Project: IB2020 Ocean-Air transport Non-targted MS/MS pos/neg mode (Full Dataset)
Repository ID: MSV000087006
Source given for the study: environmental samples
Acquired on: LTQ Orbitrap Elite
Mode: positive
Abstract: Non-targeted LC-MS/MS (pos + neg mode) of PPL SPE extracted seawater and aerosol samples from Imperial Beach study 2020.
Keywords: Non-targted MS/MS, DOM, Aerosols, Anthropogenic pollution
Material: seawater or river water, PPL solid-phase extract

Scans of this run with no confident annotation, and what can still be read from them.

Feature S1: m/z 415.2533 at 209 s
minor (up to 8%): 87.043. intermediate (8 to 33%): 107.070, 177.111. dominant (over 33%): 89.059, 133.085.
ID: [M+H]+ of C18H38O10; best candidate, uncertain: Nonaethylene glycol, OCCOCCOCCOCCOCCOCCOCCOCCOCCO. Class: Organooxygen compounds.
Annotated peaks: 87.043 C4H7O2+; 89.059 C4H9O2+; 107.070 C4H11O3+; 133.085 C6H13O3+; 177.111 C8H17O4+
Structure candidates for C18H38O10 [M+H]+, most likely first: Nonaethylene glycol, OCCOCCOCCOCCOCCOCCOCCOCCOCCO: 0.59; none of these: 0.41

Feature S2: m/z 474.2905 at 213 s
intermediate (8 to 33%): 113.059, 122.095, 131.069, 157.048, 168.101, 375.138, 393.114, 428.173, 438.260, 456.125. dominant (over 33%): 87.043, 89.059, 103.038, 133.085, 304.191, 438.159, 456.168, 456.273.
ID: Ion formula C20H44NO11+; adduct and structure open. A better scan would help confirm this.

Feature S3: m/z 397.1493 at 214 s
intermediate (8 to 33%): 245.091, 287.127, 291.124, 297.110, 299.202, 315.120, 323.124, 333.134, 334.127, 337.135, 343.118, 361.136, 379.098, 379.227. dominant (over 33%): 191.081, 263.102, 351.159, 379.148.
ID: Likely metal adduct ion. A better scan would help confirm this.

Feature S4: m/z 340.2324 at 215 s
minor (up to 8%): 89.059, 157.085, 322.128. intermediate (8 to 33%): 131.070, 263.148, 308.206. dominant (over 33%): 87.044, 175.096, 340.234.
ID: Precursor loses CH4O to 308.206. Candidate ion formulas, none certain: C15H34NO7+ 0.52. Assuming C15H34NO7+: peaks explained: 308.206 C14H30NO6+, 263.148 C12H23O6+, 175.096 C8H15O4+, 157.085 C8H13O3+, 131.070 C6H11O3+, 89.059 C4H9O2+, 87.044 C4H7O2+.

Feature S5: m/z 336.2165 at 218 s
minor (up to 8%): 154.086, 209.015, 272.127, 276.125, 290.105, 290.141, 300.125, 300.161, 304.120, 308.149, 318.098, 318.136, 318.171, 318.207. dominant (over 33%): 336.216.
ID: Probably not a sample metabolite as such: calcium adduct ion, CaC13H34N3O4+.

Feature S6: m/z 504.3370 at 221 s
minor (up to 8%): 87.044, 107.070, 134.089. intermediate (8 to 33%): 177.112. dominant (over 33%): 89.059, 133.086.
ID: [M+NH4]+ of C22H46O11; best candidate, uncertain: CCOCCOCCOCCOCCOCCOCCOCCOCCOCCOCCO.
Annotated peaks: 87.044 C4H7O2+; 89.059 C4H9O2+; 107.070 C4H11O3+; 133.086 C6H13O3+; 177.112 C8H17O4+
Structure candidates for C22H46O11 [M+NH4]+, most likely first: CCOCCOCCOCCOCCOCCOCCOCCOCCOCCOCCO: 0.64; OCCOCCOCCOCCOCCCCOCCOCCOCCOCCOCCO: 0.03; none of these: 0.33

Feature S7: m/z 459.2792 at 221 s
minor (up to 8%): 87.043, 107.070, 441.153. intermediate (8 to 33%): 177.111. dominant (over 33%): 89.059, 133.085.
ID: Likely decaethylene glycol, OCCOCCOCCOCCOCCOCCOCCOCCOCCOCCO (C20H42O11, [M+H]+).
Annotated peaks: 87.043 C4H7O2+; 89.059 C4H9O2+ (piece *CCOCCO); 107.070 C4H11O3+ (piece *OCCOCCO); 133.085 C6H13O3+ (piece *CCOCCOCCO); 177.111 C8H17O4+ (piece *CCOCCOCCOCCO)
Structure candidates for C20H42O11 [M+H]+, most likely first: decaethylene glycol, OCCOCCOCCOCCOCCOCCOCCOCCOCCOCCO: 0.71; none of these: 0.29

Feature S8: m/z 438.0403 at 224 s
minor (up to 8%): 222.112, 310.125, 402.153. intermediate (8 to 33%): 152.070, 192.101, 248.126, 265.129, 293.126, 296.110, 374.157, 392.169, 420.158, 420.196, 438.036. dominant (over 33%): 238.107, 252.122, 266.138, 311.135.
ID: Fragments with one fitting formula: 152.070 C8H10NO2+.

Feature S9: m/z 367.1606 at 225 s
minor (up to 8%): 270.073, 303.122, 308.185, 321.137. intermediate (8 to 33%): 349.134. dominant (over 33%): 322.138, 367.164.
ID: Ion formula probably C16H23N4O6+. A better scan would help confirm this.
Annotated peaks: 322.138 C15H20N3O5+ loss of CH3NO

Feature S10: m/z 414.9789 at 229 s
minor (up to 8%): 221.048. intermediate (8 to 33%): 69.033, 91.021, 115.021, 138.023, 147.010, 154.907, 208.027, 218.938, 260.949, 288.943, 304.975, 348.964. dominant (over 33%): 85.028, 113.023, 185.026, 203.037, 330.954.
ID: Fragments with one fitting formula: 113.023 C5H5O3+, 85.028 C4H5O2+, 69.033 C4H5O+.

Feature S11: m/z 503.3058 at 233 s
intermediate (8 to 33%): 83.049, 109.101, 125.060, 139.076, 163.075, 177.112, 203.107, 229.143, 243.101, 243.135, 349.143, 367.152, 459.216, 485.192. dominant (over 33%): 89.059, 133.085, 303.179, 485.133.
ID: Likely undecaethylene glycol, OCCOCCOCCOCCOCCOCCOCCOCCOCCOCCOCCO (C22H46O12, [M+H]+).
Annotated peaks: 83.049 C5H7O+; 89.059 C4H9O2+ (piece *CCOCCO); 109.101 C8H13+; 125.060 C7H9O2+; 133.085 C6H13O3+ (piece *CCOCCOCCO); 139.076 C8H11O2+; 163.075 C10H11O2+; 177.112 C8H17O4+ (piece *CCOCCOCCOCCO); 229.143 C12H21O4+; 243.101 C15H15O3+
Structure candidates for C22H46O12 [M+H]+, most likely first: undecaethylene glycol, OCCOCCOCCOCCOCCOCCOCCOCCOCCOCCOCCO: 0.83; none of these: 0.17

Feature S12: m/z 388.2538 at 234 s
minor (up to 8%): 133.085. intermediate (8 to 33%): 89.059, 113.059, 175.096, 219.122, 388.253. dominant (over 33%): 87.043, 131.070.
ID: Tentatively Octaethylene glycol, OCCOCCOCCOCCOCCOCCOCCOCCO or a related isomer (C16H34O9, [M+NH4]+).
Annotated peaks: 87.043 C4H7O2+; 89.059 C4H9O2+; 113.059 C6H9O2+; 131.070 C6H11O3+; 133.085 C6H13O3+; 175.096 C8H15O4+; 388.253 precursor
Structure candidates for C16H34O9 [M+NH4]+, most likely first: Octaethylene glycol, OCCOCCOCCOCCOCCOCCOCCOCCO: 0.33; none of these: 0.67

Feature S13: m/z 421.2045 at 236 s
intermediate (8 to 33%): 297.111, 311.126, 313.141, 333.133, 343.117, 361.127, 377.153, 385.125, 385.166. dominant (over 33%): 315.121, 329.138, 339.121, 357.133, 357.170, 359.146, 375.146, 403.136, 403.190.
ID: Likely metal adduct ion.

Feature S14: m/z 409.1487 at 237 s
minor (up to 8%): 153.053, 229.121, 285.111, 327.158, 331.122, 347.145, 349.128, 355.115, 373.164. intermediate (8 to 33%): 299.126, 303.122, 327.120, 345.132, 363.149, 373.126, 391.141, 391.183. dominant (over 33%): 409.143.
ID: Precursor loses 2 H2O to 373.126, 3 H2O to 355.115, CH2O2 + H2O to 345.132.

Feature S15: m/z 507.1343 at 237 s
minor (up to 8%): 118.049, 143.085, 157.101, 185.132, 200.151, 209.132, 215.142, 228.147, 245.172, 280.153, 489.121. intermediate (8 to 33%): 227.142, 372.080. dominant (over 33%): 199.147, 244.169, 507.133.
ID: Precursor loses H2O to 489.121. Fragments with one fitting formula: 157.101 C12H13+, 143.085 C11H11+, 118.049 C4H8NO3+.
